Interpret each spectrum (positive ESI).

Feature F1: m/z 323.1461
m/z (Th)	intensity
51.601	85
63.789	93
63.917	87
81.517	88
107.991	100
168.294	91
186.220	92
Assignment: Ion formula probably C15H24NaO6+. Another ion of the same compound would help confirm this. Much of the strong signal is not assigned to this ion. The spectrum may be mixed. It comes off at 28.7 min. Collision energy 30.

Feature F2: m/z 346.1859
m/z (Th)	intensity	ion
61.989	61
69.070	58	C5H9+
74.096	96	C4H12N+
88.112	62	C5H14N+
97.065	79	C6H9O+
99.044	100	C5H7O2+
123.081	67
142.137	62
169.085	67	C9H13O3+ loss of C7H15NO4
187.153	59
239.960	65
291.724	68
Assignment: Ion formula probably C16H28NO7+. (p = 0.64) The spectrum may be mixed. It comes off at 28.8 min. Collision energy 30.

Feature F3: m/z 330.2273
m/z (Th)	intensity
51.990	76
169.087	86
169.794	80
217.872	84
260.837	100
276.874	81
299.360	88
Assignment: Ion formula probably C17H32NO5+. Much of the strong signal is not assigned to this ion. The spectrum may be mixed. It comes off at 28.7 min. Collision energy 30.

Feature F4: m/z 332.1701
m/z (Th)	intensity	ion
77.392	53
86.171	54
88.112	100	C5H14N+
97.661	65
169.086	83	C9H13O3+ loss of C6H13NO4
Assignment: Ion formula probably C15H26NO7+. (p = 0.66) The spectrum may be mixed. It comes off at 28.7 min. Collision energy 30.

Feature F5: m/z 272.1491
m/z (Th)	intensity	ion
111.044	68	C6H7O2+ loss of C7H15NO3
148.880	32
167.107	100	C10H15O2+ loss of C3H7NO3
209.117	27	C12H17O3+ loss of CH5NO2
221.169	36
255.124	36
Assignment: Ion formula probably C13H22NO5+. (p = 0.83) The spectrum may be mixed. It comes off at 28.8 min. Collision energy 30.

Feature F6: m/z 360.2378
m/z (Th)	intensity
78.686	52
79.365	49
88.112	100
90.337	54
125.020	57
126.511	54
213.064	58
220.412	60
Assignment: Ion formula probably C18H34NO6+. A better scan would help confirm this. Much of the strong signal is not assigned to this ion. The spectrum may be mixed. It comes off at 28.8 min. Collision energy 30.

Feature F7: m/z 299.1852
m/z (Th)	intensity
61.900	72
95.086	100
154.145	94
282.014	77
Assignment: [M+H]+ of C16H26O5; best candidate, uncertain: Artemether, COC1OC2OC3(C)CCC4C(C)CCC(C1C)C24OO3. Much of the strong signal is not assigned to this ion. The spectrum may be mixed. It comes off at 28.7 min. Collision energy 30.

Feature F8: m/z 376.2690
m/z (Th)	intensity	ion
50.038	54
59.060	64
74.096	48	C4H12N+
88.112	100	C5H14N+
97.065	85	C6H9O+
99.044	66	C5H7O2+
113.925	50
115.076	77	C6H11O2+
123.080	85	C8H11O+
320.994	52
350.281	57
Assignment: Ion formula probably C19H38NO6+. A better scan would help confirm this. (p = 0.70) The spectrum may be mixed. It comes off at 28.7 min. Collision energy 30.

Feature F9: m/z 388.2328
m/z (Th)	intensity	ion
53.902	20
59.060	25
74.096	28	C4H12N+
88.112	100	C5H14N+
93.984	22
99.044	33	C5H7O2+
169.087	31	C12H11N+•
288.784	22
330.659	20
365.765	19
Assignment: Ion formula probably C19H34NO7+. A better scan would help confirm this. (p = 0.83) The spectrum may be mixed. It comes off at 28.7 min. Collision energy 30.

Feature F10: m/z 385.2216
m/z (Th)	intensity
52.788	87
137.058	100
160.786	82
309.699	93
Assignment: Ion formula probably C20H33O7+. A better scan would help confirm this. Much of the strong signal is not assigned to this ion. The spectrum may be mixed. It comes off at 28.8 min. Collision energy 30.

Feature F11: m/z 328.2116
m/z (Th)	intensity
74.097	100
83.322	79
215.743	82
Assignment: Ion formula probably C17H30NO5+. A better scan would help confirm this. Much of the strong signal is not assigned to this ion. The spectrum may be mixed. It comes off at 28.7 min. Collision energy 30.

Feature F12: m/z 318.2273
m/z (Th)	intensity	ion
63.073	29
97.065	100	C6H9O+
99.044	74	C5H7O2+
113.059	57	C6H9O2+
115.075	53	C6H11O2+
123.080	49	C8H11O+ loss of C8H21NO4
137.096	30	C9H13O+ loss of C7H19NO4
157.086	57	C8H13O3+ loss of C8H19NO2
177.126	28
224.095	29
Assignment: Ion formula probably C16H32NO5+. (p = 0.83) The spectrum may be mixed. It comes off at 28.8 min. Collision energy 30.

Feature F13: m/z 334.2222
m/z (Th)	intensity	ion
57.033	17	C3H5O+
69.070	21	C5H9+
95.085	25	C7H11+
97.065	100	C6H9O+
99.044	33	C5H7O2+
101.059	54	C5H9O2+
109.065	27	C7H9O+
111.080	31	C7H11O+
113.059	79	C6H9O2+
115.075	37	C6H11O2+
123.080	29	C8H11O+
131.070	37	C6H11O3+
149.060	17	C9H9O2+ loss of C7H23NO4
169.086	25	C9H13O3+ loss of C7H19NO3
Assignment: Likely formula C16H28O6 ([M+NH4]+, ion C16H32NO6+). (p = 0.88) The spectrum may be mixed. It comes off at 28.7 min. Collision energy 30.

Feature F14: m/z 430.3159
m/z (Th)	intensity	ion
74.096	81	C4H12N+
88.112	100	C5H14N+
189.712	52
277.502	61
416.552	65
Assignment: Ion formula probably C23H44NO6+. A better scan would help confirm this. (p = 0.84) The spectrum may be mixed. It comes off at 28.8 min. Collision energy 30.

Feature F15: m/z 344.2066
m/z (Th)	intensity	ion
88.112	100	C5H14N+
104.992	50
109.158	35
Assignment: Ion formula probably C17H30NO6+. A better scan would help confirm this. (p = 0.88) The spectrum may be mixed. It comes off at 28.7 min. Collision energy 30.

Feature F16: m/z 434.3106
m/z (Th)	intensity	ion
74.096	100	C4H12N+
88.112	65	C5H14N+
163.826	33
169.086	41	C9H13O3+
238.785	36
387.177	30
Assignment: Ion formula probably C22H44NO7+. A better scan would help confirm this. (p = 0.88) The spectrum may be mixed. It comes off at 28.8 min. Collision energy 30.

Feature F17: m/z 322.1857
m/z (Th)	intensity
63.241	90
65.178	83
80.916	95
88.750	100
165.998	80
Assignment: Ion formula probably C14H28NO7+. A better scan would help confirm this. Much of the strong signal is not assigned to this ion. It comes off at 28.7 min. Collision energy 30.

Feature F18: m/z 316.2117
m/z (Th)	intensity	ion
111.044	100	C6H7O2+
123.116	58	C9H15+ loss of C7H15NO5
137.166	49
142.012	44	C5H4NO4+ loss of C11H26O
184.093	50
316.213	81	C16H30NO5+ (precursor)
Assignment: Ion formula C16H30NO5+; adduct and structure open. A better scan would help confirm this. (p = 0.94) The spectrum may be mixed. It comes off at 28.7 min. Collision energy 30.

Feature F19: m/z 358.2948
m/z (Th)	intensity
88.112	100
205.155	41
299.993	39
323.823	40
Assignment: Ion formula probably C20H40NO4+. Much of the strong signal is not assigned to this ion. The spectrum may be mixed. It comes off at 28.7 min. Collision energy 30.

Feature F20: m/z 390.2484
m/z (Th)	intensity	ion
59.060	33
74.096	68	C4H12N+
88.112	100	C5H14N+
95.085	19	C7H11+
97.065	44	C6H9O+
99.044	40	C5H7O2+
101.060	27	C5H9O2+
109.064	23	C7H9O+
111.080	24	C7H11O+
113.059	35	C6H9O2+
115.075	26	C6H11O2+
123.080	36	C8H11O+
149.023	62	C8H5O3+
169.086	52	C9H13O3+
Assignment: Ion formula probably C19H36NO7+. A better scan would help confirm this. (p = 0.83). It comes off at 28.8 min. Collision energy 30.

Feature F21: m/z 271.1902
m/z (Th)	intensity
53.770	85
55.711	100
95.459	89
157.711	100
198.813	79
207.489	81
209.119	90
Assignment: Ion formula probably C15H27O4+. A better scan would help confirm this. Much of the strong signal is not assigned to this ion. The spectrum may be mixed. It comes off at 28.7 min. Collision energy 30.

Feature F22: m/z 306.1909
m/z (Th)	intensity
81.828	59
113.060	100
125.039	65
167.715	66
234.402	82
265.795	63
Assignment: Ion formula probably C14H28NO6+. A better scan would help confirm this. Much of the strong signal is not assigned to this ion. It comes off at 28.7 min. Collision energy 30.

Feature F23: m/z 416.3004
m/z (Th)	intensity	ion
88.112	100	C5H14N+
102.128	35	C6H16N+
119.085	34	C9H11+
126.864	35
141.910	36
213.826	41
357.878	35
Assignment: Ion formula probably C22H42NO6+. A better scan would help confirm this. (p = 0.83) The spectrum may be mixed. It comes off at 28.7 min. Collision energy 30.

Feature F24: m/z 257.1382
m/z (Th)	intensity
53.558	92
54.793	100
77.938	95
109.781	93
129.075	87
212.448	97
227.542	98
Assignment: Ion formula probably C13H21O5+. A better scan would help confirm this. Much of the strong signal is not assigned to this ion. The spectrum may be mixed. It comes off at 28.7 min. Collision energy 30.

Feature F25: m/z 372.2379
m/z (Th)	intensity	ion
50.385	28
58.188	39
74.096	54	C4H12N+
88.112	100	C5H14N+
126.200	33
Assignment: Ion formula probably C19H34NO6+. Another ion of the same compound would help confirm this. (p = 0.83) The spectrum may be mixed. It comes off at 28.7 min. Collision energy 30.

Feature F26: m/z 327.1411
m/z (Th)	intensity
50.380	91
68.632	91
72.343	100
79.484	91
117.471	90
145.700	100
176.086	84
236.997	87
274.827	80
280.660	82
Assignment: Ion formula probably C14H24NaO7+. Another ion of the same compound would help confirm this. Much of the strong signal is not assigned to this ion. The spectrum may be mixed. It comes off at 28.8 min. Collision energy 30.

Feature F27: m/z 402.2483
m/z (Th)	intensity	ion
68.100	30
74.096	41	C4H12N+
86.080	36
88.112	100	C5H14N+
102.128	46	C6H16N+
103.060	41
367.164	35
380.767	35
Assignment: Ion formula probably C20H36NO7+. A better scan would help confirm this. (p = 0.77) The spectrum may be mixed. It comes off at 28.8 min. Collision energy 30.

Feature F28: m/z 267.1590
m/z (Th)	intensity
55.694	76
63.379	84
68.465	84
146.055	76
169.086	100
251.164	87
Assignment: Ion formula C15H23O4+; adduct and structure open. Much of the strong signal is not assigned to this ion. It comes off at 28.8 min. Collision energy 30.

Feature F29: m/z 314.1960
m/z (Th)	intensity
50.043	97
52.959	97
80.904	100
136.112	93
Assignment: Ion formula probably C16H28NO5+. Much of the strong signal is not assigned to this ion. The spectrum may be mixed. It comes off at 28.7 min. Collision energy 30.

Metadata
Organism: Caenorhabditis elegans
Acquired on: Thermo Orbitrap ID-X Tribrid
Run details: genotype: wild type; material: whole worms (day 1 adults); time: day 1 adult; medium: NGM plates with OP50, 51 mM NaCl; method: positive mode lipidomics, C18; chromatography: Reversed phase; Thermo Accucore Vanquish C18+ UHPLC (100 x 2.1mm, 1.5um)
Study: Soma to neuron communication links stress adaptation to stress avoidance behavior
